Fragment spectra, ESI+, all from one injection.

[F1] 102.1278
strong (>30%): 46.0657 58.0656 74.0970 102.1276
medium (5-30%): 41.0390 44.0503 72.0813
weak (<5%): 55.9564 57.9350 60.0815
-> Likely Triethylamine, CCN(CC)CC (C6H15N, [M+H]+). Likely class: Organonitrogen compounds.
Fragment ions: 41.0390 = C3H5+ (C3H11N lost) | 44.0503 = C2H6N+ (C4H10 lost) | 46.0657 = C2H8N+ (C4H8 lost) | 58.0656 = C3H8N+ (C3H8 lost) | 72.0813 = C4H10N+ (C2H6 lost) | 74.0970 = C4H12N+ (C2H4 lost) | 102.1276 = C6H16N+ precursor
Candidates for C6H15N [M+H]+, with the chance of each: Triethylamine, CCN(CC)CC 80% | not listed 20%

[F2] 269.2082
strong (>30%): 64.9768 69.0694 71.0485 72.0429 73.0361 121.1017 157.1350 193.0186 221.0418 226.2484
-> Small ions: 69.0694 C5H9+. No formula scored well. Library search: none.

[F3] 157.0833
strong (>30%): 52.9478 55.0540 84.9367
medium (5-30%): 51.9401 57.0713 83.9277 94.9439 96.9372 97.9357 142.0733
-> Reads as inorganic or metal-containing ion.

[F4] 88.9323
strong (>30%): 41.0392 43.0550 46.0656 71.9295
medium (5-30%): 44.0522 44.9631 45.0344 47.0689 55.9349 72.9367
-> Likely iron adduct ion: FeHO2+.

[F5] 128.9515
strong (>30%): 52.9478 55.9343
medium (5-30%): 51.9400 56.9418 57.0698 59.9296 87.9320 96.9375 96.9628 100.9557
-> Reads as inorganic or metal-containing ion.

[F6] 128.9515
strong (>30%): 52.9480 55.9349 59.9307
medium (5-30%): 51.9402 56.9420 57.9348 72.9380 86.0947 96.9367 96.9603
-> Reads as inorganic or metal-containing ion.

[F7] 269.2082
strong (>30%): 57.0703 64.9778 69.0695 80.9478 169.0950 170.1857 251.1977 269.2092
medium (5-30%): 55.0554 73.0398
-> Precursor loses H2O to 251.1977. Small ions: 69.0695 C5H9+, 57.0703 C4H9+. No formula scored well. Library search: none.

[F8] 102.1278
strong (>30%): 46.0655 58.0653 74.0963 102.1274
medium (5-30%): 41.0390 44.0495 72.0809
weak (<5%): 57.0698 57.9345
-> Likely Triethylamine, CCN(CC)CC (C6H15N, [M+H]+). Likely class: Organonitrogen compounds.
Fragment ions: 41.0390 = C3H5+ (C3H11N lost) | 44.0495 = C2H6N+ (C4H10 lost) | 46.0655 = C2H8N+ (C4H8 lost) | 58.0653 = C3H8N+ (C3H8 lost) | 72.0809 = C4H10N+ (C2H6 lost) | 74.0963 = C4H12N+ (C2H4 lost) | 102.1274 = C6H16N+ precursor
Candidates for C6H15N [M+H]+, with the chance of each: Triethylamine, CCN(CC)CC 80% | not listed 20%

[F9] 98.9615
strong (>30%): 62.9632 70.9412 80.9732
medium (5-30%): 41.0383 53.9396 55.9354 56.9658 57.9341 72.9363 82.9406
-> Reads as inorganic or metal-containing ion.

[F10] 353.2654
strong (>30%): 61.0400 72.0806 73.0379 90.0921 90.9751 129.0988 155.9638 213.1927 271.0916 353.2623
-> Small ions: 90.0921 C4H12NO+, 72.0806 C4H10N+. No formula scored well. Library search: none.

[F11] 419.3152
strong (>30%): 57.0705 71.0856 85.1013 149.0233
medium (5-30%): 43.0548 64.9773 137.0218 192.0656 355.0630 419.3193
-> Tentatively Diisononyl phthalate, CC(C)CCCCCCOC(=O)c1ccccc1C(=O)OCCCCCCC(C)C or a related isomer (C26H42O4, [M+H]+). Likely class: Benzene and substituted derivatives.
Fragment ions: 43.0548 = C3H7+ | 57.0705 = C4H9+ | 71.0856 = C5H11+ | 85.1013 = C6H13+ | 149.0233 = C8H5O3+ | 419.3193 = C26H43O4+ precursor
Candidates for C26H42O4 [M+H]+, with the chance of each: Diisononyl phthalate, CC(C)CCCCCCOC(=O)c1ccccc1C(=O)OCCCCCCC(C)C 68% | Bis(3,5,5-trimethylhexyl) phthalate, CC(CCOC(=O)c1ccccc1C(=O)OCCC(C)CC(C)(C)C)CC(C)(C)C 8% | not listed 24%

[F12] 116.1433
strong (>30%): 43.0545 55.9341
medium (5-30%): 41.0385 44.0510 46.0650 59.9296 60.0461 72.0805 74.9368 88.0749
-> Likely formula C7H17N ([M+H]+, ion C7H18N+). Some main peaks are unassigned, so the spectrum may be mixed.

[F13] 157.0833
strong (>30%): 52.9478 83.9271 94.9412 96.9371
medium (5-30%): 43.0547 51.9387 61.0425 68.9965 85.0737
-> Reads as inorganic or metal-containing ion.

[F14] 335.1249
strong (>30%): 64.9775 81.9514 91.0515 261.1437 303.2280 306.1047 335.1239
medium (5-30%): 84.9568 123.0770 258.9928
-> Best ion formula, uncertain: C19H20NaO4+. Some main peaks are unassigned, so the spectrum may be mixed.

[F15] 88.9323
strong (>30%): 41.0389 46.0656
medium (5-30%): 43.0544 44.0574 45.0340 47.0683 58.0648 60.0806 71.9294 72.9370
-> Likely iron adduct ion: FeHO2+.

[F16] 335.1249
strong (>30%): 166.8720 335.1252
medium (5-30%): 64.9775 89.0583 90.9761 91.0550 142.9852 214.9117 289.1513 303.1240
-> Best ion formula, uncertain: C19H20NaO4+.

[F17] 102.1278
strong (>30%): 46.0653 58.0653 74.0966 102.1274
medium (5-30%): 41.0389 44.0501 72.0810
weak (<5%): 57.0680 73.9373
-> Likely Triethylamine, CCN(CC)CC (C6H15N, [M+H]+). Likely class: Organonitrogen compounds.
Fragment ions: 41.0389 = C3H5+ (C3H11N lost) | 44.0501 = C2H6N+ (C4H10 lost) | 46.0653 = C2H8N+ (C4H8 lost) | 58.0653 = C3H8N+ (C3H8 lost) | 72.0810 = C4H10N+ (C2H6 lost) | 74.0966 = C4H12N+ (C2H4 lost) | 102.1274 = C6H16N+ precursor
Candidates for C6H15N [M+H]+, with the chance of each: Triethylamine, CCN(CC)CC 80% | not listed 20%

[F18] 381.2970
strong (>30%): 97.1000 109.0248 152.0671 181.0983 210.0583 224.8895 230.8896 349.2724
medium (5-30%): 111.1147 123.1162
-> Small ions: 123.1162 C9H15+, 97.1000 C7H13+. No formula scored well. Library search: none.

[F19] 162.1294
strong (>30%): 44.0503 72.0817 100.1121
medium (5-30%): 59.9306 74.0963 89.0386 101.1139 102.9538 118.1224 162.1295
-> Small ions: 100.1121 C6H14N+, 89.0386 C7H5+, 74.0963 C4H12N+, 44.0503 C2H6N+. No formula scored well. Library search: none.

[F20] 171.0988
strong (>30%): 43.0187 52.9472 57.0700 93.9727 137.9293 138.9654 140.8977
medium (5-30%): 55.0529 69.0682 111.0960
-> Small ions: 57.0700 C4H9+. No formula scored well. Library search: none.

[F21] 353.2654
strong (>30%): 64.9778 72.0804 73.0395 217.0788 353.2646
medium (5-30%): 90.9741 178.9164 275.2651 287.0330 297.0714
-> Small ions: 73.0395 C2H5N2O+, 72.0804 C4H10N+. No formula scored well. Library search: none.

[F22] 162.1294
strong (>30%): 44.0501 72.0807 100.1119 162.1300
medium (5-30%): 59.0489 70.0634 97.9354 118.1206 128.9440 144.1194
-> Precursor loses H2O to 144.1194. Small ions: 100.1119 C6H14N+, 72.0807 C4H10N+, 44.0501 C2H6N+. No formula scored well. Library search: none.

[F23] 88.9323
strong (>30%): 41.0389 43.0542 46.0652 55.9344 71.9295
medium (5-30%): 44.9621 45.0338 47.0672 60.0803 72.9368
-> Likely iron adduct ion: FeHO2+.

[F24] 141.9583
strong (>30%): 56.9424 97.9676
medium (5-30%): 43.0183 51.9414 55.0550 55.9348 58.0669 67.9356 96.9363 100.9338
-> Reads as inorganic or metal-containing ion.

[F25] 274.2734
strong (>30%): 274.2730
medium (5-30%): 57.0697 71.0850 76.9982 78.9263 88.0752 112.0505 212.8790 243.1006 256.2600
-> Likely formula C16H35NO2 ([M+H]+, ion C16H36NO2+).

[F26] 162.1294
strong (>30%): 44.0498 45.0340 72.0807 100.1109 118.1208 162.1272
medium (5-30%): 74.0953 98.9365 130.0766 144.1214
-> Small ions: 100.1109 C6H14N+, 74.0953 C4H12N+, 72.0807 C4H10N+, 44.0498 C2H6N+. No formula scored well. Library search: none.

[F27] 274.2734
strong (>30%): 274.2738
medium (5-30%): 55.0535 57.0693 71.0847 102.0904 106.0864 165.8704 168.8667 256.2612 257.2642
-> Tentatively Lauryldiethanolamine, CCCCCCCCCCCCN(CCO)CCO or a related isomer (C16H35NO2, [M+H]+). Likely class: Organonitrogen compounds.
Fragment ions: 55.0535 = C4H7+ | 57.0693 = C4H9+ | 71.0847 = C5H11+ | 102.0904 = C5H12NO+ | 106.0864 = C4H12NO2+ | 256.2612 = C16H34NO+ (H2O lost) | 274.2738 = C16H36NO2+ precursor
Candidates, with the chance of each: Lauryldiethanolamine, CCCCCCCCCCCCN(CCO)CCO as [M+H]+ 39% | Palmitic acid, CCCCCCCCCCCCCCCC(=O)O as [M+NH4]+ 5% | not listed 56%

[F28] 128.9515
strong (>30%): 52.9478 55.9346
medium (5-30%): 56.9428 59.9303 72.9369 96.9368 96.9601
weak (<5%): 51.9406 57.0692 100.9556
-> Reads as inorganic or metal-containing ion.

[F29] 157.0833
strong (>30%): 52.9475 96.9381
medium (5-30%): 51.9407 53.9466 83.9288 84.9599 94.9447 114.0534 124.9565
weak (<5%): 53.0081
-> Reads as inorganic or metal-containing ion.

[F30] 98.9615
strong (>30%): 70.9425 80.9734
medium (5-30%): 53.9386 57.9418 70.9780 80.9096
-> Reads as inorganic or metal-containing ion.

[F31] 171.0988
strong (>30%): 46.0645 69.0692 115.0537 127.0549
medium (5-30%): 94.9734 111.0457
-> Small ions: 46.0645 C2H8N+. No formula scored well. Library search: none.

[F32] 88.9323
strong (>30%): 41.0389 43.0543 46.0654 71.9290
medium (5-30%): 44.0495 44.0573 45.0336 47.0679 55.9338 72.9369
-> Likely iron adduct ion: FeHO2+.

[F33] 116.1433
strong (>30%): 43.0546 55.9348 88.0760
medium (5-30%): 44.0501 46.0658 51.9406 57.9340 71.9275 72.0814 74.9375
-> Likely formula C7H17N ([M+H]+, ion C7H18N+). Some main peaks are unassigned, so the spectrum may be mixed.

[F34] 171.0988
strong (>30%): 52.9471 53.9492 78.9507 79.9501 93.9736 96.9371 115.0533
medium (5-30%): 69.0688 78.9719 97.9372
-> Small ions: 69.0688 C5H9+. No formula scored well. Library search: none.

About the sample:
Species: Homo sapiens
Mass spectrometer: 6545 Q-TOF LC/MS
Dataset: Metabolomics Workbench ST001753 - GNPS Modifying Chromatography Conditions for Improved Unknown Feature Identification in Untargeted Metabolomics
Tags: GNPS
